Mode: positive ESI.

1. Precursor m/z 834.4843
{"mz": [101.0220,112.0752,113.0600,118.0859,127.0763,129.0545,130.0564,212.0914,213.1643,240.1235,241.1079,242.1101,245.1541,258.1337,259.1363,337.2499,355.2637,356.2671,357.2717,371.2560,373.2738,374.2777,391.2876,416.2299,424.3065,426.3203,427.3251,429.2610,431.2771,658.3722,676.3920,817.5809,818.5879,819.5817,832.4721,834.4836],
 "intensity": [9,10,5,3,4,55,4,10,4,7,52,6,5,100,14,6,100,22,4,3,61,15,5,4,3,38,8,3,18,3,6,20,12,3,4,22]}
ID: Tentative composition C41H72NO16+. Confidence 0.61. Retention 4.8 min.
Annotated peaks: m/z 113.0600 C6H9O2+; m/z 129.0545 C6H9O3+; m/z 212.0914 C10H14NO4+; m/z 240.1235 C12H18NO4+; m/z 245.1541 C16H21O2+; m/z 258.1337 C12H20NO5+; m/z 355.2637 C24H35O2+; m/z 373.2738 C24H37O3+; m/z 426.3203 C24H44NO5+; m/z 431.2771 C26H39O5+; m/z 834.4836 precursor

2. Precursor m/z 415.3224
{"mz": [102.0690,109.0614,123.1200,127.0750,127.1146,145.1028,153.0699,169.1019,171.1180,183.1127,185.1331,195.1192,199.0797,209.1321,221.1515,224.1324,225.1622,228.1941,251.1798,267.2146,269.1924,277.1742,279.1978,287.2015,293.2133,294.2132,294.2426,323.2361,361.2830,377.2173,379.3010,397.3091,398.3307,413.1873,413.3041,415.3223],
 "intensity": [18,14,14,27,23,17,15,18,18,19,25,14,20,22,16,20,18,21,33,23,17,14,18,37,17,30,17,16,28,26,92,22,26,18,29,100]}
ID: Ion formula C27H43O3+; adduct and structure open. A better scan would help confirm this. Retention 4.7 min.

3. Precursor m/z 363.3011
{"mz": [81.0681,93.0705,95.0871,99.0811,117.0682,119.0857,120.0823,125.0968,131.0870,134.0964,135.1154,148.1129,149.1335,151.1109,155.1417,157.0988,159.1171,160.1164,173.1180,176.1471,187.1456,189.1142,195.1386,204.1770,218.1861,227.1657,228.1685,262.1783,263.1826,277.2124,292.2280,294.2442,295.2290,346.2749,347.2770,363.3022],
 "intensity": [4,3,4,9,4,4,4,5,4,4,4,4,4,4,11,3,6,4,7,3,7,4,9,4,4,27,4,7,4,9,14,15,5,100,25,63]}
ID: Losses from the precursor: NH3 to 346.2749. Fragments with one fitting formula: 159.1171 C12H15+. Retention 4.9 min.

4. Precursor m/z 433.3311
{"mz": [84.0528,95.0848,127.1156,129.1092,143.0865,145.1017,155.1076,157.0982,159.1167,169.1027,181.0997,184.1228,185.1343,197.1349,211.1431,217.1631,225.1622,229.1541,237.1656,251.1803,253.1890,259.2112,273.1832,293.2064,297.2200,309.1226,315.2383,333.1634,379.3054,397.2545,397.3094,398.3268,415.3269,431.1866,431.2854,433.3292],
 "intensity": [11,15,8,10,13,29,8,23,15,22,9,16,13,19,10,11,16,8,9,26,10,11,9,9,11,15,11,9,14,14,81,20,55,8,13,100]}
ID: Ion formula C27H45O4+; adduct and structure open. Retention 4.6 min.

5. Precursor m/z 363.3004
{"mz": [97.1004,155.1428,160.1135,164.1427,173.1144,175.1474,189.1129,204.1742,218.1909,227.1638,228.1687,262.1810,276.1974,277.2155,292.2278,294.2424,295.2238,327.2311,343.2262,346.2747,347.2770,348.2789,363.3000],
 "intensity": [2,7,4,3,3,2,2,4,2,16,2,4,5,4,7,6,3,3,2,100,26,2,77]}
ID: Tentative composition C22H39N2O2+. Confidence 0.52. Retention 4.9 min.
Annotated peaks: m/z 155.1428 C10H19O+; m/z 277.2155 C18H29O2+ (loss of C4H10N2); m/z 294.2424 C18H32NO2+ (loss of C4H7N); m/z 346.2747 C22H36NO2+ (loss of NH3); m/z 363.3000 precursor

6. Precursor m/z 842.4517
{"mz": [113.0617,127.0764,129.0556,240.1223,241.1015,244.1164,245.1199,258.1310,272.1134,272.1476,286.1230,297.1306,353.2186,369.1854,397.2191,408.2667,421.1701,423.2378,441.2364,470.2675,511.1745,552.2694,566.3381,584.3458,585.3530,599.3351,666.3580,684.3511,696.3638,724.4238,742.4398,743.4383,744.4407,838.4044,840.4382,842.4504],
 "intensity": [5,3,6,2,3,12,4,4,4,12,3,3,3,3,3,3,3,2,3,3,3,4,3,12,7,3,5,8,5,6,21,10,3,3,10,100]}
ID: Tentative composition C42H68NO16+. Another ion of the same compound would help confirm this. Retention 4.6 min.

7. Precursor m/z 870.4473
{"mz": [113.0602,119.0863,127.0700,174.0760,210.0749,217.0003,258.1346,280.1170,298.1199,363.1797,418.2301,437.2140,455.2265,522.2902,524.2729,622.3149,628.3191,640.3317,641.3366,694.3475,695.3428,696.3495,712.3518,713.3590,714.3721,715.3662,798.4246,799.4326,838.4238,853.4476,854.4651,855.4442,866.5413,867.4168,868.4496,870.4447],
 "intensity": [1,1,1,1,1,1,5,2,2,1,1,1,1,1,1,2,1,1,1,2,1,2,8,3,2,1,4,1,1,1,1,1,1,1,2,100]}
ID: Fragments with one fitting formula: 174.0760 C7H12NO4+. Retention 4.6 min.

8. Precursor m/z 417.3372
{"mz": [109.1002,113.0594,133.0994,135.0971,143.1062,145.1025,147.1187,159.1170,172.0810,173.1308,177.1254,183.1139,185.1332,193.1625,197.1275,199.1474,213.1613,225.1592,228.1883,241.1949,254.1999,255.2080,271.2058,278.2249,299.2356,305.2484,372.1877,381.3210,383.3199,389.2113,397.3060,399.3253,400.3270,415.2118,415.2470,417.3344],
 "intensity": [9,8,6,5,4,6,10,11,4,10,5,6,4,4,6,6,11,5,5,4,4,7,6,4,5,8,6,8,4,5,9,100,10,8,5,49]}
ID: C27H45O3+; most likely C27H44O3 as [M+H]+. No structure assigned. Confidence 0.76. Retention 4.9 min.
Annotated peaks: m/z 109.1002 C8H13+; m/z 113.0594 C6H9O2+; m/z 143.1062 C8H15O2+; m/z 159.1170 C12H15+; m/z 199.1474 C15H19+; m/z 241.1949 C18H25+; m/z 271.2058 C19H27O+; m/z 299.2356 C21H31O+; m/z 399.3253 C27H43O2+ (loss of H2O); m/z 417.3344 precursor

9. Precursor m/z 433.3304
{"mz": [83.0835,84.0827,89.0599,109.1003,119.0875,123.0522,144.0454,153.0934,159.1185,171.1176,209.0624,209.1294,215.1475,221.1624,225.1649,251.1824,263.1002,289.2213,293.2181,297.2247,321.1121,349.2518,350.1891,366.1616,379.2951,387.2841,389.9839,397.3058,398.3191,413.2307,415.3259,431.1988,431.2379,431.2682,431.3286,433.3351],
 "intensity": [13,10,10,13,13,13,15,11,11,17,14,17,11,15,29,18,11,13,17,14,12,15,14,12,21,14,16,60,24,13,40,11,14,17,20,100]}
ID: Fragments with one fitting formula: 89.0599 C4H9O2+. Retention 4.6 min.

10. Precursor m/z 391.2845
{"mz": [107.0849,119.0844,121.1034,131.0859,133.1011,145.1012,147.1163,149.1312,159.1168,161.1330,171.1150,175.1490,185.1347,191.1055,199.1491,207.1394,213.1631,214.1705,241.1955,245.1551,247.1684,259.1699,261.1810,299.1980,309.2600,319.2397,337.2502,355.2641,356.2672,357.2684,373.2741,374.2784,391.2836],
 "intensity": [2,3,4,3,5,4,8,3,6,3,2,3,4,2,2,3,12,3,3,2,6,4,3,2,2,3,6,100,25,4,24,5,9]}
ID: Ion formula C24H39O4+; adduct and structure open. Retention 4.8 min.

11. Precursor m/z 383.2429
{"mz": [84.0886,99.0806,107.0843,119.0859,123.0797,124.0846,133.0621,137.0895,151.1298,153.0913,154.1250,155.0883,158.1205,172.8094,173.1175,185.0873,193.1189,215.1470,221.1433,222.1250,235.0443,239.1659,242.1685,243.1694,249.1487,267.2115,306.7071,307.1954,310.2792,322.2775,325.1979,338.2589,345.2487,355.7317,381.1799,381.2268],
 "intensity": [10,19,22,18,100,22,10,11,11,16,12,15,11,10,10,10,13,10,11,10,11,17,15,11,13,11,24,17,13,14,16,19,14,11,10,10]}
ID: Tentative composition C21H35O6+. Retention 4.7 min.

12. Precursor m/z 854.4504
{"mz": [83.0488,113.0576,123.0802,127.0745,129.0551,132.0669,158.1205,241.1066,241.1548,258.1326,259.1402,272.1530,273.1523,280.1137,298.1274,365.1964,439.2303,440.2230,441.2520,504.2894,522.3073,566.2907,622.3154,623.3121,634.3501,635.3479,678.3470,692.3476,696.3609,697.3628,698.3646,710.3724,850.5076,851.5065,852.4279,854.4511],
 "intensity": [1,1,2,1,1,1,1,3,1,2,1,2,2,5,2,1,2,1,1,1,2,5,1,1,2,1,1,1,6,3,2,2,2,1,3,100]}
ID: Fragments with one fitting formula: 123.0802 C8H11O+, 83.0488 C5H7O+. Retention 4.8 min.

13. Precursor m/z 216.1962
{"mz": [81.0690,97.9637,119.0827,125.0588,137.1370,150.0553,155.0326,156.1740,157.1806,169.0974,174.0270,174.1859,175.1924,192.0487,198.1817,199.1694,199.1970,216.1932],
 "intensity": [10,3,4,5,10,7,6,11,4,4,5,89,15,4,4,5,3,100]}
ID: Losses from the precursor: C2H2O to 174.1859, C2H4O2 to 156.1740. Fragments with one fitting formula: 156.1740 C10H22N+. Retention 4.6 min.

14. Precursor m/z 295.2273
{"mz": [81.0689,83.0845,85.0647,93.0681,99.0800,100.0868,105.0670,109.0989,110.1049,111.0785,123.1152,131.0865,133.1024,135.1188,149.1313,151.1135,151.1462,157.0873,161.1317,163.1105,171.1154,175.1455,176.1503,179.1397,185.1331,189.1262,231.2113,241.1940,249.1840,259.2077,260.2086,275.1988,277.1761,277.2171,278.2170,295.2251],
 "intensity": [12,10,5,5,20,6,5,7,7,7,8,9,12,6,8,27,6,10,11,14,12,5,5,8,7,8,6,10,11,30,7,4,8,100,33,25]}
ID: Ion formula C18H31O3+; adduct and structure open. Retention 4.9 min.

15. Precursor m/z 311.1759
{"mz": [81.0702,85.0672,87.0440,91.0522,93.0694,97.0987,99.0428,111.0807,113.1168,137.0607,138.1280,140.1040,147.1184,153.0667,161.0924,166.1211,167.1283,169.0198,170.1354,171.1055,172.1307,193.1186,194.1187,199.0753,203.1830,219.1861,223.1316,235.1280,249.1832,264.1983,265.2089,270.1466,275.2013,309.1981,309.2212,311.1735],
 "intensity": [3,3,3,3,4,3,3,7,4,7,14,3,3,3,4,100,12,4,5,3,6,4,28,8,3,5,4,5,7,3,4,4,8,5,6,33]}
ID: Ion formula C19H23N2O2+; adduct and structure open. A better scan would help confirm this. Retention 4.9 min.

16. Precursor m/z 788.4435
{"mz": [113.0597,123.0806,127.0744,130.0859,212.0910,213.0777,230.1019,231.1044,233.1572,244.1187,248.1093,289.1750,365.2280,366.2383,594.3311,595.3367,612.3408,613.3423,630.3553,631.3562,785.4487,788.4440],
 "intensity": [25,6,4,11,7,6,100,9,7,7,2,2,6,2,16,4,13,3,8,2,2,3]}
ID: Fragments with one fitting formula: 130.0859 C6H12NO2+, 123.0806 C8H11O+, 113.0597 C6H9O2+. Retention 4.8 min.

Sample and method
Sample origin: Homo sapiens
Acquired on: maXis impact HD
Study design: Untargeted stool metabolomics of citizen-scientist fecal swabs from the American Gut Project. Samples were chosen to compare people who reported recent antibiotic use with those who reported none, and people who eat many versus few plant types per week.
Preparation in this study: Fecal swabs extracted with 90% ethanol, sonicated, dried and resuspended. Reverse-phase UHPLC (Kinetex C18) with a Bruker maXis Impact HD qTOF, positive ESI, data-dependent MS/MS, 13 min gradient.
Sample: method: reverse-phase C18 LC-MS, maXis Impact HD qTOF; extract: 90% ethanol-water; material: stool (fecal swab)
Study: American Gut Phase 1 - Metabolomics
Keywords: human, stool, fecal, metabolome
